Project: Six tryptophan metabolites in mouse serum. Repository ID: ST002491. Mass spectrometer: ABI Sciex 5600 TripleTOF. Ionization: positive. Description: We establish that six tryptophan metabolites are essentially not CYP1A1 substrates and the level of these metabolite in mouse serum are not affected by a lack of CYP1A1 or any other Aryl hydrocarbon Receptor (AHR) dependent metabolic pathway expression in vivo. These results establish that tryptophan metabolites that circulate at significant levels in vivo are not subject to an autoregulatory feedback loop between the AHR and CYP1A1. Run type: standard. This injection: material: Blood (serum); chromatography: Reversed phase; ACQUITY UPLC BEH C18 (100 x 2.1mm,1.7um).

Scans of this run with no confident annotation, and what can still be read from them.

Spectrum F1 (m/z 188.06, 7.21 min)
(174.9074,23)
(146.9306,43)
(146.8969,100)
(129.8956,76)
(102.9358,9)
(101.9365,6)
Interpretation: Reads as inorganic or metal-containing ion.

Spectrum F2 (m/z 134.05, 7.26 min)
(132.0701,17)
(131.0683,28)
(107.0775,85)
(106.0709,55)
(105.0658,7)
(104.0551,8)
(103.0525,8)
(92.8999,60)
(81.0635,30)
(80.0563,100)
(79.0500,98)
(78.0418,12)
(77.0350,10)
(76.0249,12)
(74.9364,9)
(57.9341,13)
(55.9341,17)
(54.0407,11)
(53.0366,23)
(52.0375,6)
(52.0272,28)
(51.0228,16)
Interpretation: Reads as inorganic or metal-containing ion. A better scan would help confirm this.

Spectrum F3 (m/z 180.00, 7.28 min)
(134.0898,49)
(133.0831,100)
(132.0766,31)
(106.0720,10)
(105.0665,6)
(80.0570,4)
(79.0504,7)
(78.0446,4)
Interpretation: Reads as inorganic or metal-containing ion. A better scan would help confirm this.

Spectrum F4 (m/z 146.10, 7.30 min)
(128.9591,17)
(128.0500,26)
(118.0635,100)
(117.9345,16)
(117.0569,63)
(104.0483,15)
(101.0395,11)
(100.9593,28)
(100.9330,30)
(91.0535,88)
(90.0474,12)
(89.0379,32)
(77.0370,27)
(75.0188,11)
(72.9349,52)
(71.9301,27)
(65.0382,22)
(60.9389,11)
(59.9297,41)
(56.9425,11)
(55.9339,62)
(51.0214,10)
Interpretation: Reads as inorganic or metal-containing ion. A better scan would help confirm this.

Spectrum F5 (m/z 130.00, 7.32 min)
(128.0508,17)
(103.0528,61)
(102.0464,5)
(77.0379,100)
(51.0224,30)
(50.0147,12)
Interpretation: Reads as inorganic or metal-containing ion. A better scan would help confirm this.

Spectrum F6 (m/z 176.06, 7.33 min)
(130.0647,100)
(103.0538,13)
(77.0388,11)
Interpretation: Reads as inorganic or metal-containing ion. A better scan would help confirm this.

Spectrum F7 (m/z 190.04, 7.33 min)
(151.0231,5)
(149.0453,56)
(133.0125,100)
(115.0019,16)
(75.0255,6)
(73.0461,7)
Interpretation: Reads as inorganic or metal-containing ion. A better scan would help confirm this. The spectrum may be mixed.

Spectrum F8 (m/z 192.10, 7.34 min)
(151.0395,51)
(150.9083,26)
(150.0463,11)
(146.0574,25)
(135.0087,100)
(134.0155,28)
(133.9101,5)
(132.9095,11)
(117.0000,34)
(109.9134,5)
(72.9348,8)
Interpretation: Reads as inorganic or metal-containing ion. A better scan would help confirm this.

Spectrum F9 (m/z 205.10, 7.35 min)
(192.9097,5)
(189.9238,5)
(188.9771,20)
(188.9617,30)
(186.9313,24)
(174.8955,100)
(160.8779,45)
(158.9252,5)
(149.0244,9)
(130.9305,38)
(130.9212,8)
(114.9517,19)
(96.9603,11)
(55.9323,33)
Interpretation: Reads as inorganic or metal-containing ion. A better scan would help confirm this. The spectrum may be mixed.

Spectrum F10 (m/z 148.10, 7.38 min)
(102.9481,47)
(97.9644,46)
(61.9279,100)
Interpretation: Reads as inorganic or metal-containing ion. A better scan would help confirm this.

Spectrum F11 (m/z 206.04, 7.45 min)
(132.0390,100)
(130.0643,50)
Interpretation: Reads as inorganic or metal-containing ion. A better scan would help confirm this.

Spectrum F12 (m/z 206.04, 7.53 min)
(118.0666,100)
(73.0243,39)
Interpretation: Reads as inorganic or metal-containing ion. A better scan would help confirm this.

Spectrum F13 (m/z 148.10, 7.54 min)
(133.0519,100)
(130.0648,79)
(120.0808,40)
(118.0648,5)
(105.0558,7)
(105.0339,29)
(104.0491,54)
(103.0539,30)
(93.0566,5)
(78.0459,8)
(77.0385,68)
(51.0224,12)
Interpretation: Reads as inorganic or metal-containing ion. A better scan would help confirm this.

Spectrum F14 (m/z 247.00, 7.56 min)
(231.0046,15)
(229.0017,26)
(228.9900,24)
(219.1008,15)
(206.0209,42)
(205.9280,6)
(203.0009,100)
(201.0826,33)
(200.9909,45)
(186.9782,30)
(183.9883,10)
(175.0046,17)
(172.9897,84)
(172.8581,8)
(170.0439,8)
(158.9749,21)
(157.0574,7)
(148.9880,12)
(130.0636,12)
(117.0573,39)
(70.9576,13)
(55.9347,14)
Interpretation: Reads as inorganic or metal-containing ion. A better scan would help confirm this.

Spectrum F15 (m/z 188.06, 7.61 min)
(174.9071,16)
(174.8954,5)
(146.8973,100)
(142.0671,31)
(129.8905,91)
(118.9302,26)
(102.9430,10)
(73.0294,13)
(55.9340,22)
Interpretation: Reads as inorganic or metal-containing ion.

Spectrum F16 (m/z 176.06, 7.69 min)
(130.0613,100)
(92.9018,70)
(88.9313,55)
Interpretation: Reads as inorganic or metal-containing ion. A better scan would help confirm this.

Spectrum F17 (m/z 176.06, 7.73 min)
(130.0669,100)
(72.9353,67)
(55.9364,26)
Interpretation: Reads as inorganic or metal-containing ion. A better scan would help confirm this. The spectrum may be mixed.

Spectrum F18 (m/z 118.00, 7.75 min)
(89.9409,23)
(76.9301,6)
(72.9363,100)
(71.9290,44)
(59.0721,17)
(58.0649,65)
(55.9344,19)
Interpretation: Reads as inorganic or metal-containing ion.

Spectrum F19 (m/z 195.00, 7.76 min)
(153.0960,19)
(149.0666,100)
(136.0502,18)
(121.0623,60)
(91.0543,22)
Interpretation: Unassigned.

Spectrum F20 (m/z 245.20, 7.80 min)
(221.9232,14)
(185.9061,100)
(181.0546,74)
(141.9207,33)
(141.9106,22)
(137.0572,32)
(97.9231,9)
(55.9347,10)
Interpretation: Reads as inorganic or metal-containing ion. A better scan would help confirm this.

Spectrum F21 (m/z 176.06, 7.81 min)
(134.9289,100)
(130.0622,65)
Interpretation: Reads as inorganic or metal-containing ion. A better scan would help confirm this.

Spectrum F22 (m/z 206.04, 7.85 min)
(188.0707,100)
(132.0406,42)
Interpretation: Reads as inorganic or metal-containing ion. A better scan would help confirm this.
